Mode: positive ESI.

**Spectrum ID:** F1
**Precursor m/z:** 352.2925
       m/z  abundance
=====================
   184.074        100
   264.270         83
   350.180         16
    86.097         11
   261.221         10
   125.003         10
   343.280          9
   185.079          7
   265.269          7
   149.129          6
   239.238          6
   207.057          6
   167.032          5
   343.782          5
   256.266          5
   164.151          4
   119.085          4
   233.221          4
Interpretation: Small ions: 149.129 C6H17N2O2+, 86.097 C5H12N+. No confident formula. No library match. RT = 500 s

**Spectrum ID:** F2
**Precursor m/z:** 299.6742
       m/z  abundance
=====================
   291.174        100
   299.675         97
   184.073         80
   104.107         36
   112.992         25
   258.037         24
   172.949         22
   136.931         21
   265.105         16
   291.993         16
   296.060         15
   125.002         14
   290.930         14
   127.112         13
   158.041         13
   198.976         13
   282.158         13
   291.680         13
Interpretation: No confident formula. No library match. RT = 490 s

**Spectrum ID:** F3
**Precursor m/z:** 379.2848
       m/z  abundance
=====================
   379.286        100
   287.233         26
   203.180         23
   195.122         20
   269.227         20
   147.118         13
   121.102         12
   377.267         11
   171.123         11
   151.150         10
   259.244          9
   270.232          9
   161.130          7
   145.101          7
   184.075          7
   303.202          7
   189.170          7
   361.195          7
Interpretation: Composition C23H39O4+; not identified further. RT = 520 s

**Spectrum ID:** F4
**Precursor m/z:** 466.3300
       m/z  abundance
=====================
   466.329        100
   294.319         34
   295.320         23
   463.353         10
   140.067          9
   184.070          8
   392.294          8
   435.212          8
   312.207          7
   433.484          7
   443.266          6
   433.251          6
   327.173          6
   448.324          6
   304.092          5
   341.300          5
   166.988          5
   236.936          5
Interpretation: Best ion formula, uncertain: C23H49NO6P+. RT = 503 s

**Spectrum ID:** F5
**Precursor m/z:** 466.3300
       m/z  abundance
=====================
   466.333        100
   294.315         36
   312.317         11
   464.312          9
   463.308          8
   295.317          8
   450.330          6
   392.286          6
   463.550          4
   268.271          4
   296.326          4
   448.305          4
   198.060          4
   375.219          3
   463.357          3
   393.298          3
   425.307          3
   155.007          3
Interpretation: Composition C23H49NO6P+; not identified further. RT = 499 s

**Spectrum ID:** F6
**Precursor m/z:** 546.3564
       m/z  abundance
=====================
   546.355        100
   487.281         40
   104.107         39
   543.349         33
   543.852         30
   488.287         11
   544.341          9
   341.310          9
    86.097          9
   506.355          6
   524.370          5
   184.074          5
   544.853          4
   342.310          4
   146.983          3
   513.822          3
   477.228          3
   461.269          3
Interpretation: Probably LPC 18:0, C26H54NO7P, as [M+Na]+. RT = 489 s

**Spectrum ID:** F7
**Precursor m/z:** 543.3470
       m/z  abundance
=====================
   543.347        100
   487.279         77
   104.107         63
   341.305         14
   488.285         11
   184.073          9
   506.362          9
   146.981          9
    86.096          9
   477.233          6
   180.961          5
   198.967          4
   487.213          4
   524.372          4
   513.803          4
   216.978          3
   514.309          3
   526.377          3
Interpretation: Small ions: 104.107 C5H14NO+, 86.096 C5H12N+. Often a marker: 104.107 (choline); isomers are possible. No confident formula. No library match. RT = 492 s

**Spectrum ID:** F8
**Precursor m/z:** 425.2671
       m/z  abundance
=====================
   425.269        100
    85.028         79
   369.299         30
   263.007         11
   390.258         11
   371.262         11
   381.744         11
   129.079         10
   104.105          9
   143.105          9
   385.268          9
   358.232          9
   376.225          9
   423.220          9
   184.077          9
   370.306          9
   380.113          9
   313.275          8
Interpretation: Best ion formula, uncertain: C25H38NaO4+. Another ion of the same compound would help confirm this. RT = 518 s

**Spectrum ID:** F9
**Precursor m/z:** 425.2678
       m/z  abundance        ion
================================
   425.266        100 C25H38NaO4+ (precursor)
    85.028         73  C4H5O2+
   369.295         26
   370.270          9
   102.091          6
   401.298          6
   329.969          6
    86.034          6
   180.966          6
   117.090          5
   281.213          5
   385.791          5
   298.963          5
   371.771          5
   337.209          5
   120.052          4
   162.947          4
   216.188          4
Interpretation: Best ion formula, uncertain: C25H38NaO4+. Another ion of the same compound would help confirm this. Estimated probability 0.73. RT = 517 s

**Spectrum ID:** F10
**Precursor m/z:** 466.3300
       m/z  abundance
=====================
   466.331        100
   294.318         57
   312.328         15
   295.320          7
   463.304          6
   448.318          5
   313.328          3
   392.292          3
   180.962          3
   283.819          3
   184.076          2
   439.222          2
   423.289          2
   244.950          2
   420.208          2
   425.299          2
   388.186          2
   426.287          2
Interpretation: Composition C23H49NO6P+; not identified further. This scan alone may not settle the call. RT = 500 s

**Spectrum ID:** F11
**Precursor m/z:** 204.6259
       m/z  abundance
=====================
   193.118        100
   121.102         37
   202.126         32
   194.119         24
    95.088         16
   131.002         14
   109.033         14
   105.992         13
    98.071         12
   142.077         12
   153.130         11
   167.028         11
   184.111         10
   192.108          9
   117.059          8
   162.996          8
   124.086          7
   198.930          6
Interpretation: No confident formula. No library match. RT = 511 s

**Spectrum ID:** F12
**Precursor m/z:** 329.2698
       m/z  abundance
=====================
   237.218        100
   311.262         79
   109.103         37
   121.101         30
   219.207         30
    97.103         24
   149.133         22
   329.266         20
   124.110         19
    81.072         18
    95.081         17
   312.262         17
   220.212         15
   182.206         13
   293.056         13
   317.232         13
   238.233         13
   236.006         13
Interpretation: Composition C19H37O4+; not identified further. Much of the strong signal is not assigned to this ion. RT = 510 s

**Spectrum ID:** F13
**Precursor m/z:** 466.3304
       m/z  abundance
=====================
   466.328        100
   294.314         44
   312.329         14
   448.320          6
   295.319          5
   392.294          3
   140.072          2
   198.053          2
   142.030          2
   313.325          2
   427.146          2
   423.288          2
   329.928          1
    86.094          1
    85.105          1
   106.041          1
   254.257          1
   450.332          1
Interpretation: Composition C23H49NO6P+; not identified further. This scan alone may not settle the call. RT = 501 s

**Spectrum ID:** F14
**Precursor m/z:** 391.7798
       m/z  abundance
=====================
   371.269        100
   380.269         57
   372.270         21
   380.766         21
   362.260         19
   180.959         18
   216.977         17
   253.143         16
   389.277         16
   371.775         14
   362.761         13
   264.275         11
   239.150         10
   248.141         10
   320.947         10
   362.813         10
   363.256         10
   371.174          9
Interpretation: Precursor loses HF to 371.775. No confident formula. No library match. RT = 519 s

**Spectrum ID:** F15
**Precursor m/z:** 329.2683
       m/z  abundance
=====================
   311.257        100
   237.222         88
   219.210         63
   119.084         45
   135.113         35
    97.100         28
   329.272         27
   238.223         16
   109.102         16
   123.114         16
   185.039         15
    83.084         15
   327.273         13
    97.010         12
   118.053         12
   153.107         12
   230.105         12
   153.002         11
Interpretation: Composition C19H37O4+; not identified further. RT = 508 s

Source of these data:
Species: Mus musculus
MS platform: maXis
Run details: treatment: poly I:C, no Streptococcus; material: fetal intestine
Data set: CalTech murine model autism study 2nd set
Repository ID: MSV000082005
